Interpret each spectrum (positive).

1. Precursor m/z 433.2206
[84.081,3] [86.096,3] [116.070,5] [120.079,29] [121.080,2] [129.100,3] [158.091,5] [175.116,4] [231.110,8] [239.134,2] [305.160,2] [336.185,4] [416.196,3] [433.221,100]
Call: Tentative composition C20H29N6O5+. This scan alone may not settle the call. Confidence 0.67. tR 1.5 min.
Assigned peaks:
- 433.221 precursor
- 416.196 C20H26N5O5+ (NH3 lost)
- 305.160 C15H21N4O3+
- 239.134 C7H19N4O5+
- 120.079 C8H10N+
- 116.070 C5H10NO2+
- 86.096 C5H12N+
- 84.081 C5H10N+
Structure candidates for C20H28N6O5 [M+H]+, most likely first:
- PyroGlu-Phe-Arg, NC(N)=NCCCC(NC(=O)C(Cc1ccccc1)NC(=O)C1CCC(=O)N1)C(=O)O (24%)
- not listed (76%)

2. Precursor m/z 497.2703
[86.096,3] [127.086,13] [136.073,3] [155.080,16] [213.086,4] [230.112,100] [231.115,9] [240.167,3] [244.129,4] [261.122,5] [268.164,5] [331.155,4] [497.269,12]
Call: Tentatively CCC(C)C(NC(=O)C1CCCN1C(=O)CN)C(=O)N1CCCC1C(=O)NC(CC(N)=O)C(=O)O or a related isomer (C22H36N6O7, [M+H]+). Likely class: Polypeptides. Confidence 0.52. tR 1.6 min.
Assigned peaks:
- 497.269 precursor
- 268.164 C13H22N3O3+
- 261.122 C14H17N2O3+
- 230.112 C9H16N3O4+
- 155.080 C7H11N2O2+
- 127.086 C6H11N2O+
Structure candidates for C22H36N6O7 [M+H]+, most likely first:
- CCC(C)C(NC(=O)C1CCCN1C(=O)CN)C(=O)N1CCCC1C(=O)NC(CC(N)=O)C(=O)O (30%)
- CC(C)CC(NC(=O)C1CCCN1C(=O)CN)C(=O)N1CCCC1C(=O)NC(CC(N)=O)C(=O)O (in silico) (10%)
- not listed (60%)

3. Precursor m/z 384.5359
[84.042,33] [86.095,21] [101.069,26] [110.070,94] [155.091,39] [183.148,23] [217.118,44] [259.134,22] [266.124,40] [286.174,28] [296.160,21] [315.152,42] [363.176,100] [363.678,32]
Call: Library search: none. No formula scored well. Small ions: 101.069 C4H9N2O+, 86.095 C5H12N+. tR 1.6 min.

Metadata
Study organism: Escherichia coli
Instrument: maXis 4G
Medium: tryptic soy broth
Material: culture supernatant
Extract: solid-phase extraction, methanol eluate
Title: AMG Bloom Attack
Tags: bacteria, cultures, bloom
Accession: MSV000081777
